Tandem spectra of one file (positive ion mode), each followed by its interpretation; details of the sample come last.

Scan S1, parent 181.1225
91.053 4 C7H7+ (C4H10O2 lost)
93.070 2 C7H9+ (C4H8O2 lost)
95.086 2 C7H11+ (C4H6O2 lost)
97.067 1
101.002 2
105.071 4 C8H9+ (C3H8O2 lost)
107.085 9 C8H11+ (C3H6O2 lost)
108.092 1
109.101 2 C8H13+ (C3H4O2 lost)
117.072 2
119.085 7 C9H11+ (C2H6O2 lost)
120.093 2
121.065 3 C8H9O+ (C3H8O lost)
121.101 5 C9H13+ (C2H4O2 lost)
122.105 2
123.080 2 C8H11O+ (C3H6O lost)
130.077 2
135.118 19 C10H15+ (CH2O2 lost)
136.121 4
137.133 2 C10H17+ (CO2 lost)
138.133 1
139.075 6 C8H11O2+ (C3H6 lost)
139.107 1
145.099 3
153.126 3 C10H17O+ (CO lost)
163.112 22 C11H15O+ (H2O lost)
164.114 2
181.123 100 C11H17O2+ (precursor)
Interpretation: Likely Dihydroactinidiolide, CC1(C)CCCC2(C)OC(=O)C=C12 (C11H16O2, [M+H]+). Class: Benzofurans. (p = 0.81). Retention time: 194 s.
Structure candidates for C11H16O2 [M+H]+, most likely first: 81% Dihydroactinidiolide, CC1(C)CCCC2(C)OC(=O)C=C12 | 19% none of these

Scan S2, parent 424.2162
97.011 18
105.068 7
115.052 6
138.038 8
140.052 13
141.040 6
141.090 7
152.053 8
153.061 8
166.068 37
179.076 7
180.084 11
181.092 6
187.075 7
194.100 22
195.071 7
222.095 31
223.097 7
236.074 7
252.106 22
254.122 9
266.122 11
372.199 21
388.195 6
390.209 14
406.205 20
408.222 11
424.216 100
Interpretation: Ranked ion formulas (unconfirmed): C22H34NO5S+ (score 0.83, explains 100%). Top candidate: [M+H]+ of C22H33NO5S. If C22H34NO5S+: peaks explained: 406.205 C22H32NO4S+, 388.195 C22H30NO3S+, 266.122 C14H20NO2S+, 254.122 C13H20NO2S+, 252.106 C13H18NO2S+, 236.074 C12H14NO2S+, 222.095 C12H16NOS+, 194.100 C11H16NS+, 187.075 C12H11O2+, 180.084 C10H14NS+, 166.068 C9H12NS+, 152.053 C8H10NS+, 141.090 C8H13O2+, 140.052 C7H10NS+, 138.038 C7H8NS+, 97.011 C5H5S+. Neutral losses: H2O to 406.205, 2 H2O to 388.195. Retention time: 174 s.

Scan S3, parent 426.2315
97.008 16
101.005 10 C4H5OS+
105.070 7 C8H9+
107.049 9 C7H7O+
111.045 8 C6H7O2+
113.040 8
121.105 8
140.053 28 C7H10NS+
151.078 7 C6H15O2S+
152.051 7
175.058 9 C11H11S+
185.114 12
193.124 8
229.105 7 C15H17S+
263.055 9
295.137 9 C16H23O3S+
309.146 8
313.129 9
358.198 12
376.195 23 C21H30NO3S+ (CH6O2 lost)
390.208 17 C22H32NO3S+ (2 H2O lost)
394.211 9
406.210 10
408.221 100 C22H34NO4S+ (H2O lost)
409.225 28
410.221 7
424.208 14
426.231 77 C22H36NO5S+ (precursor)
Interpretation: Ion formula probably C22H36NO5S+. This scan alone may not settle the call. (p = 0.76). Retention time: 168 s.

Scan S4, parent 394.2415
97.010 8 C5H5S+
105.070 5 C8H9+
344.205 6 C21H30NOS+ (CH6O2 lost)
358.220 34 C22H32NOS+ (2 H2O lost)
359.223 7
376.231 100 C22H34NO2S+ (H2O lost)
377.234 25
378.232 5
392.224 6
394.242 63 C22H36NO3S+ (precursor)
Interpretation: Ion formula probably C22H36NO3S+. This scan alone may not settle the call. (p = 0.82). Retention time: 172 s.

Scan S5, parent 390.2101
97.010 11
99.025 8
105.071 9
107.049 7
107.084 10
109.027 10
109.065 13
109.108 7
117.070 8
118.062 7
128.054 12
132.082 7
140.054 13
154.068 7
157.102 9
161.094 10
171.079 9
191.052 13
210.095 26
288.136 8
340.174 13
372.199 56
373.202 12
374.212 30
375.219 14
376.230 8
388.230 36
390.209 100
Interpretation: Ion formula probably C22H32NO3S+. Another ion of the same compound would help confirm this. Retention time: 188 s.

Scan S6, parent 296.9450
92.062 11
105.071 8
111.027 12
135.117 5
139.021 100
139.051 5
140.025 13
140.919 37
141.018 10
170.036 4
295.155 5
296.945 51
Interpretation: Unknown. Retention time: 194 s.

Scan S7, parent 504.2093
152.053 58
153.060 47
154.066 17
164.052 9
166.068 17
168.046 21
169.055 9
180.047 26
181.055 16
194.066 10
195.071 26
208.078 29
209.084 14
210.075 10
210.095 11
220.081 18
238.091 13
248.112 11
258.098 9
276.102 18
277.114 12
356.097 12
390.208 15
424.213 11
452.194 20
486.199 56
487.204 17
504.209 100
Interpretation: Ranked ion formulas (unconfirmed): C23H38NO7S2+ (score 0.59, explains 100%). If C23H38NO7S2+: fragment formulas: 486.199 C23H36NO6S2+, 424.213 C22H34NO5S+, 390.208 C22H32NO3S+, 356.097 C16H22NO4S2+, 276.102 C18H14NO2+, 220.081 C8H14NO6+, 210.095 C11H16NOS+, 210.075 C10H12NO4+, 208.078 C11H14NOS+, 180.047 C9H10NOS+, 166.068 C9H12NS+, 164.052 C9H10NS+, 152.053 C8H10NS+. Neutral losses: H2O to 486.199. Retention time: 185 s.

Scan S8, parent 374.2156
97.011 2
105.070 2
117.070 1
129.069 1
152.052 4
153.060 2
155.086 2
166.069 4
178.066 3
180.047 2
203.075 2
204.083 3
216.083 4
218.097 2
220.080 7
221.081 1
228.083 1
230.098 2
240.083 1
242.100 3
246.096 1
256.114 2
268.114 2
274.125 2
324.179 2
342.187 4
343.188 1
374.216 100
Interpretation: Ranked ion formulas (unconfirmed): C22H32NO2S+ (score 0.68, explains 92%). Top candidate: [M+H]+ of C22H31NO2S. If C22H32NO2S+: assigned ions: 342.187 C21H28NOS+, 324.179 C21H26NS+, 274.125 C16H20NOS+, 256.114 C16H18NS+, 246.096 C14H16NOS+, 242.100 C15H16NS+, 230.098 C14H16NS+, 228.083 C14H14NS+, 220.080 C12H14NOS+, 216.083 C13H14NS+, 204.083 C12H14NS+, 180.047 C9H10NOS+, 178.066 C13H8N+, 166.069 C9H12NS+, 155.086 C12H11+, 152.052 C8H10NS+, 129.069 C10H9+, 117.070 C9H9+, 105.070 C8H9+, 97.011 C5H5S+. Neutral losses: CH4O to 342.187. Retention time: 176 s.

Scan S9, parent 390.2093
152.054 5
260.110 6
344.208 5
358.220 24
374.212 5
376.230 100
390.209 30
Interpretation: Ion formula probably C22H32NO3S+. This scan alone may not settle the call. Much of the strong signal is not assigned to this ion. Retention time: 174 s.

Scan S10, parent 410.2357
93.070 8 C7H9+
105.071 7
132.086 9
134.093 9
140.052 10 C7H10NS+
147.084 7 C7H15OS+
152.049 7 C11H6N+
153.061 9 C8H11NS+•
175.076 7 C11H11O2+
192.092 8
193.085 7 C11H13O3+
208.074 7 C11H12O4+•
210.094 9 C11H16NOS+
219.089 7 C12H13NO3+•
224.112 15
277.212 8
293.141 7
342.188 13 C21H28NOS+ (CH8O3 lost)
374.216 23 C22H32NO2S+ (2 H2O lost)
375.213 14
378.980 7
379.185 8
390.212 12
392.225 48 C22H34NO3S+ (H2O lost)
393.226 30
394.230 8
408.217 22
410.235 100 C22H36NO4S+ (precursor)
Interpretation: Ion formula probably C22H36NO4S+. (p = 0.55). Retention time: 169 s.

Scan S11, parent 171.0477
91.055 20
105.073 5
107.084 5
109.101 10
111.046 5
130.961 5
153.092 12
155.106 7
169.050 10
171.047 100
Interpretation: Composition C8H11O2S+; not identified further. This scan alone may not settle the call. Retention time: 175 s.

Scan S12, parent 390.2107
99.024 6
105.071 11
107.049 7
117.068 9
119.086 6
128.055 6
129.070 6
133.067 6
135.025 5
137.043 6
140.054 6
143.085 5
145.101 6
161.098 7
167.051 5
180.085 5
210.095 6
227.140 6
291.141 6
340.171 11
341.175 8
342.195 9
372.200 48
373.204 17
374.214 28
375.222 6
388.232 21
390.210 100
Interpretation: Neutral losses: H2O to 372.200. By mass alone: 145.101 C11H13+, 129.070 C10H9+, 119.086 C9H11+, 105.071 C8H9+. Retention time: 186 s.

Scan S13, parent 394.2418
97.010 13 C5H5S+
99.026 6 C5H7S+
105.069 8 C8H9+
140.052 6 C7H10NS+
152.053 4 C8H10NS+
344.204 4 C21H30NOS+ (CH6O2 lost)
358.220 15 C22H32NOS+ (2 H2O lost)
359.221 4
374.214 6
376.232 92 C22H34NO2S+ (H2O lost)
377.234 18
378.232 5
392.226 77
394.242 100 C22H36NO3S+ (precursor)
Interpretation: Ion formula probably C22H36NO3S+. This scan alone may not settle the call. (p = 0.79). Retention time: 179 s.

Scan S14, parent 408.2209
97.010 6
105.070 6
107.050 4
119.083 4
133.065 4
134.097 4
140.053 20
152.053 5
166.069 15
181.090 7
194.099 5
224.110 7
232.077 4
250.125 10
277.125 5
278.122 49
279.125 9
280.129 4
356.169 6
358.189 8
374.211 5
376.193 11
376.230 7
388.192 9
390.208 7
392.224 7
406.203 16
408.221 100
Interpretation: Ranked ion formulas (unconfirmed): C22H34NO4S+ (score 0.84, explains 91%). Top candidate: [M+H]+ of C22H33NO4S. If C22H34NO4S+: main product ions: 390.208 C22H32NO3S+, 376.193 C21H30NO3S+, 356.169 C21H26NO2S+, 278.122 C15H20NO2S+, 277.125 C16H21O2S+, 250.125 C14H20NOS+, 224.110 C12H18NOS+, 194.099 C11H16NS+, 181.090 C7H17O3S+, 166.069 C9H12NS+, 152.053 C8H10NS+, 140.053 C7H10NS+, 134.097 C9H12N+, 133.065 C9H9O+, 107.050 C7H7O+, 105.070 C8H9+, 97.010 C5H5S+. Neutral losses: H2O to 390.208, CH4O to 376.193. Retention time: 184 s.

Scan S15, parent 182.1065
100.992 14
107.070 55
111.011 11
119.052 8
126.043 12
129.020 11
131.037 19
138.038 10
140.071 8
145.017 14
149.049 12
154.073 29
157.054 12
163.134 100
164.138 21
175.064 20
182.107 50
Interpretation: Neutral losses: C4H8 to 126.043. Retention time: 168 s.

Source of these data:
Organism: Cyanobacteria
Acquired on: maXis
Study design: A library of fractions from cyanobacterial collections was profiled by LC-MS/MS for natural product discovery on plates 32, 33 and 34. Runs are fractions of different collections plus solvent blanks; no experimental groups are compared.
Data set: Cyanobacteria Plate 32 33 34
Tags: cyanobacterial extracts
